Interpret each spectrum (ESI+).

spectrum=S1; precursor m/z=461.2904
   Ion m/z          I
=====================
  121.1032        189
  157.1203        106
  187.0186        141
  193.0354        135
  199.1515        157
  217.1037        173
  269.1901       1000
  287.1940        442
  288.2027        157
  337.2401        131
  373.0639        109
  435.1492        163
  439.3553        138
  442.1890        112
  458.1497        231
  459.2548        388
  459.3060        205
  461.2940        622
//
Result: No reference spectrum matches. No confident formula. Elutes at 326 s.

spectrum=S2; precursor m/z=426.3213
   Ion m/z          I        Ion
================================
   81.0696        138    C6H9+
   95.0850         66   C7H11+
   97.0999         96
  141.1277        105  C9H17O+
  151.0737         69
  174.1045         60 C12H14O+•
  264.2687        556 C18H34N+
  265.2666        117
  282.2725        138
  283.2657        406
  294.2740         75
  306.2800        147 C20H36NO+
  309.2742        126
  324.2901        180 C20H38NO2+
  325.2971         60
  385.3107         90
  402.3851         63
  426.3215       1000 C24H44NO5+ (precursor)
//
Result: Likely N,O,O-Triacetylsphingosine, CCCCCCCCCCCCCC=CC(OC(C)=O)C(COC(C)=O)NC(C)=O or a close isomer (C24H43NO5, [M+H]+). Elutes at 450 s.
Candidates for C24H43NO5 [M+H]+, with the chance of each: N,O,O-Triacetylsphingosine, CCCCCCCCCCCCCC=CC(OC(C)=O)C(COC(C)=O)NC(C)=O, p=70%; other, p=30%

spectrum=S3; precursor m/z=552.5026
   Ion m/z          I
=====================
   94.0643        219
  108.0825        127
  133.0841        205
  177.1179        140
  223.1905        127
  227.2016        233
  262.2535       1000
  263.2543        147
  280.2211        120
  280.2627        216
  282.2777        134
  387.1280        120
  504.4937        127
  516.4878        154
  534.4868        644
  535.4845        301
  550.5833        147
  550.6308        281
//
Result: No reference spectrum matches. No confident formula. By mass alone: 94.0643 C6H8N+. Elutes at 548 s.

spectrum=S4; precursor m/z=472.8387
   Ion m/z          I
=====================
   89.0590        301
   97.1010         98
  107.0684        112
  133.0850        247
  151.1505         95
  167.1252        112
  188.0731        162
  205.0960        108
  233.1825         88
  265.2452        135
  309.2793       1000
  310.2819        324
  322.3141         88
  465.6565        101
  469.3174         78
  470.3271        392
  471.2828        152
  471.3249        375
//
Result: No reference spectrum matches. No confident formula. By mass alone: 97.1010 C7H13+, 89.0590 C4H9O2+. Elutes at 446 s.

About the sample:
Source: Homo sapiens
Instrument: maXis
Study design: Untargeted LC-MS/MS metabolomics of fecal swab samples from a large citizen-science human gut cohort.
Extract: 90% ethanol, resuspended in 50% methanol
Material: feces
Clinical group: unhealthy (not otherwise specified)
Dataset: AmericanGut3K dataset
